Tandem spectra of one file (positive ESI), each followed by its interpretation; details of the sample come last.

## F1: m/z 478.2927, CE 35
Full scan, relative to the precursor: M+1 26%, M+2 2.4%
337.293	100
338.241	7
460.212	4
Best ion formula, uncertain: C23H45NO7P+. This scan alone may not settle the call. Eluted at 40.7 min.

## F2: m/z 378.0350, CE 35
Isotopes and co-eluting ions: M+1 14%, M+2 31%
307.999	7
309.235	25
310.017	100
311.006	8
Reads as inorganic or metal-containing ion. This scan alone may not settle the call. (p = 0.78). Eluted at 40.7 min.

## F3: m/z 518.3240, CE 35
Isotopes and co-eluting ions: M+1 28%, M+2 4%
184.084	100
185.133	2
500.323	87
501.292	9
The ion is C26H49NO7P+. This scan alone may not settle the call. Some main peaks are unassigned, so the spectrum may be mixed. Eluted at 40.7 min.

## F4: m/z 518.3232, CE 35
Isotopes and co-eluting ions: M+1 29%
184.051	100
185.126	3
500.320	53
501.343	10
Best ion formula, uncertain: C26H49NO7P+. This scan alone may not settle the call. (p = 0.72). Eluted at 40.7 min.

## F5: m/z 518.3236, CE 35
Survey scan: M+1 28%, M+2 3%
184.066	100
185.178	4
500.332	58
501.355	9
The ion is C26H49NO7P+. Likely class: Glycerophospholipids. This scan alone may not settle the call. (p = 0.97). Eluted at 40.7 min.

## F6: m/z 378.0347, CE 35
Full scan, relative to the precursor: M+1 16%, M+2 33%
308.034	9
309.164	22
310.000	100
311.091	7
Reads as inorganic or metal-containing ion. This scan alone may not settle the call. (p = 0.78). Eluted at 40.7 min.

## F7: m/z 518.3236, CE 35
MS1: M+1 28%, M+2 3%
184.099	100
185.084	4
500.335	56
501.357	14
The ion is C26H49NO7P+. This scan alone may not settle the call. Some main peaks are unassigned, so the spectrum may be mixed. Eluted at 40.7 min.

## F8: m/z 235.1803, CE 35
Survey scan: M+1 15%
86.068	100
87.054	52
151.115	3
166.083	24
Best ion formula, uncertain: C14H23N2O+. Some main peaks are unassigned, so the spectrum may be mixed. Eluted at 40.7 min.

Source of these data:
Listed for the study as a whole: Jatropha curcas, blank sample
Acquired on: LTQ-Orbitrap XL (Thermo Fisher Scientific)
This injection: tissue: fruit; organism: Jatropha curcas; isolate: KDRI2022_SE15_JC0002; dev stage: stage 2
Title: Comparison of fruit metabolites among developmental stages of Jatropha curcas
